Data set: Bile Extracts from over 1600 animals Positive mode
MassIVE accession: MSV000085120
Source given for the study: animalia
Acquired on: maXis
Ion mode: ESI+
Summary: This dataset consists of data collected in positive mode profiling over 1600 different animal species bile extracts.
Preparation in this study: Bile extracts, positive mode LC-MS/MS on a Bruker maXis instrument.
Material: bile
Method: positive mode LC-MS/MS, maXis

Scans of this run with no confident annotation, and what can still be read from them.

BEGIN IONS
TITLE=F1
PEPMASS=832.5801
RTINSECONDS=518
832.582 576 C46H84NNaO8P+ (precursor)
776.529 34
775.520 152 C43H77NaO8P+ loss of C3H7N
774.513 281
773.508 522 C43H75NaO8P+ loss of C3H9N
652.531 53
651.527 206
650.518 389
649.514 999
647.492 29
630.554 21
629.549 58
628.537 80
627.533 197
489.237 43 C25H39NaO6P+
341.302 92 C21H41O3+
184.072 681
164.991 50 C2H7NaO5P+
146.980 793 C2H5NaO4P+
END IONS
Tentative composition C46H84NNaO8P+. Likely class: Glycerophospholipids. (p = 0.61)

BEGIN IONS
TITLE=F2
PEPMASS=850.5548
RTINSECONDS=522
789.471 28
785.589 30
784.560 164
783.566 406
783.429 43
782.571 999
782.341 41
781.563 43
780.546 107
725.480 43
724.504 217
723.495 580
721.491 61
673.526 31
665.481 29
601.484 40
600.498 158
600.427 31
599.502 405
597.477 40
578.521 51
578.481 31
577.516 208
421.234 50
184.074 343 C12H10NO+
164.993 88
146.980 913 C2H5NaO4P+
146.940 38
END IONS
Tentative composition C45H82NNaO10P+. This ion alone may not settle the call. (p = 0.58)

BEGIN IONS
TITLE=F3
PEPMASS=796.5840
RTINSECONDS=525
796.585 254 C45H83NO8P+ (precursor)
794.564 281
784.576 20
783.575 93
782.567 160 C44H81NO8P+ loss of CH2
773.515 30
760.579 50
756.546 25
739.523 23
739.486 25
738.521 40
737.505 117 C42H74O8P+ loss of C3H9N
736.496 63
735.492 117
724.502 35
723.492 46 C41H72O8P+ loss of C4H11N
649.518 26
614.517 26
613.507 82
612.496 56
611.497 146
599.497 44 C39H67O4+
591.532 25
589.518 46 C38H69O4+
185.076 55
184.072 999 C5H15NO4P+
164.990 20
146.980 257
END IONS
Likely formula C45H82NO8P ([M+H]+, ion C45H83NO8P+). Likely class: Glycerophospholipids. (p = 0.91)

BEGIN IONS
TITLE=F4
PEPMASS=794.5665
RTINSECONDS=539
794.567 398 C45H81NO8P+ (precursor)
792.584 40
783.572 143
782.566 280
749.513 55
747.500 42
738.518 59
738.451 37
737.507 191 C42H74O8P+ loss of C3H7N
736.493 92
735.490 207 C42H72O8P+ loss of C3H9N
724.494 53
723.491 179 C41H72O8P+ loss of C4H9N
650.529 38
626.524 45
625.524 52 C38H74O4P+
614.511 37
613.505 87
612.498 89
611.496 158
599.511 73
591.523 52
589.539 40
421.232 38
185.075 75
184.072 999 C5H15NO4P+
164.990 54
146.981 455
END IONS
Tentative composition C45H81NO8P+.

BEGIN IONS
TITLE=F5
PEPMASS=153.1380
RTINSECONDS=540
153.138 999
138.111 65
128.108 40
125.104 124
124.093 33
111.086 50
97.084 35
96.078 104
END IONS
The ion is C9H17N2+. This scan alone may not settle the call.

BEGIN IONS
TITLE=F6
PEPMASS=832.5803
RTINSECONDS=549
832.580 457 C46H84NNaO8P+ (precursor)
776.580 43
776.526 50
775.514 110
774.512 214
773.508 551 C43H75NaO8P+ loss of C3H9N
773.384 36
773.340 37
653.526 34
652.590 35
652.534 59
651.527 249
651.445 44
650.518 390
649.514 926
647.499 50
629.555 61
628.522 72
627.526 176
489.234 68 C25H39NaO6P+
421.235 111
341.302 126 C21H41O3+
321.137 36
267.267 34
203.180 59
184.072 297
147.983 34
146.980 999 C2H5NaO4P+
END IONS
Tentative composition C46H84NNaO8P+. Likely class: Glycerophospholipids. (p = 0.61)

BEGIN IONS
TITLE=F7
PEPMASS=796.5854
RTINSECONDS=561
794.573 376
794.481 92
793.537 78
783.568 143
782.583 277
749.518 70
739.445 99
738.515 102
737.509 318 C42H74O8P+ loss of C3H9N
737.443 64
736.500 129
735.509 182
724.512 129
723.483 172
625.514 80
614.500 63
613.523 162
613.485 88
611.504 153
599.499 79 C39H67O4+
591.517 69
589.508 65
421.229 271
399.251 58
216.918 89
185.077 70
184.072 999 C5H15NO4P+
146.981 897
END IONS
Tentative composition C45H83NO8P+.

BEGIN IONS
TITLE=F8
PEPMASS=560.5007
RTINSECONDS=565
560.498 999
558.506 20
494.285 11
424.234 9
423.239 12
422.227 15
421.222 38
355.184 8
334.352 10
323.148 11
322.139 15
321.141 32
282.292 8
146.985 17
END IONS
The ion is C34H67NNaO3+. This ion alone may not settle the call.

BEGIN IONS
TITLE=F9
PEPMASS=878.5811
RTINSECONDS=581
876.761 20
876.615 21
875.687 50
810.584 43
809.584 44
808.581 74
808.508 32
782.573 32
751.503 26
750.498 38
749.536 36
749.501 42
749.402 24
627.520 36
626.519 37
625.509 49
469.213 69
468.209 302
467.217 209
466.211 999
466.115 63
452.231 33
450.196 25
421.221 47
246.185 24
226.949 38
158.958 20
146.981 153 C2H5NaO4P+
END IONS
Tentative composition C47H86NNaO10P+. This ion alone may not settle the call. (p = 0.56)

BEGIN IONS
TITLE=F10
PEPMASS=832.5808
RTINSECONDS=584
832.586 492 C46H84NNaO8P+ (precursor)
829.687 89
829.634 113
775.508 149
774.505 261
773.672 90
773.515 420
697.550 138
652.534 118
651.549 144
651.510 165
650.516 364
650.485 421
650.433 78
649.511 956
629.527 181
628.537 119
627.540 276
489.256 103
422.241 103
421.238 237
341.278 82 C22H38NaO+
226.948 220
201.162 102 C15H21+
184.074 299 C12H10NO+
146.978 999
146.944 81 CHNaO5P+
123.115 96
END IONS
Tentative composition C46H84NNaO8P+. Likely class: Glycerophospholipids. (p = 0.76)

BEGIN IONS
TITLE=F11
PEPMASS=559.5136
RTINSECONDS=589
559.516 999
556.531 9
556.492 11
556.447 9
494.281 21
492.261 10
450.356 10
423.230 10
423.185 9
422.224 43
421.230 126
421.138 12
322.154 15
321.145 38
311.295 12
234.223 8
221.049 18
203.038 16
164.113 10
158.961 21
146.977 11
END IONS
Reads as inorganic or metal-containing ion. This scan alone may not settle the call. (p = 0.56)

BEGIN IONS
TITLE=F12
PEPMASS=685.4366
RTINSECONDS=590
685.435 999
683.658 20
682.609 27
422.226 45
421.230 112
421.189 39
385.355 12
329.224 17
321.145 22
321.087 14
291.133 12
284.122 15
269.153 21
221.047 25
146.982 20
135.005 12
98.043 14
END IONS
Tentative composition C42H63NaO4P+. This ion alone may not settle the call.

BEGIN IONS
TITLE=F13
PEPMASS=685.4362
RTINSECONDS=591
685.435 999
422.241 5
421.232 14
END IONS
The ion is C42H63NaO4P+. This ion alone may not settle the call.

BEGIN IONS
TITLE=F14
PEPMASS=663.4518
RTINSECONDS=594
661.519 66
661.453 66
608.391 147
607.388 280 C38H56O4P+ loss of C4H8
553.337 93
552.319 225
552.269 116
551.333 704
497.273 152
496.267 358
496.053 64
495.264 999 C30H40O4P+
495.174 129
440.204 243
440.175 121
439.192 617
422.239 122
421.229 438
383.140 242 C22H24O4P+
363.181 68
346.238 317
346.196 64
327.085 90
311.293 331
309.285 95
267.158 162
239.137 67 C10H24O4P+
218.922 67
END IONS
Likely formula C42H63O4P ([M+H]+, ion C42H64O4P+). This scan alone may not settle the call. (p = 0.87).
Structure candidates for C42H63O4P [M+H]+, most likely first: Tris(2,4-di-tert-butylphenyl)phosphate, CC(C)(C)c1ccc(OP(=O)(Oc2ccc(C(C)(C)C)cc2C(C)(C)C)Oc2ccc(C(C)(C)C)cc2C(C)(C)C)c(C(C)(C)C)c1, p=0.42; tris(2,6-ditert-butylphenyl) phosphate, CC(C)(C)c1cccc(C(C)(C)C)c1OP(=O)(Oc1c(C(C)(C)C)cccc1C(C)(C)C)Oc1c(C(C)(C)C)cccc1C(C)(C)C, p=0.05; other, p=0.53

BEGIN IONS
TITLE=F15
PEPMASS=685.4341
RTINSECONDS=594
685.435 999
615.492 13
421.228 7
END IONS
Tentative composition C42H63NaO4P+. This ion alone may not settle the call.
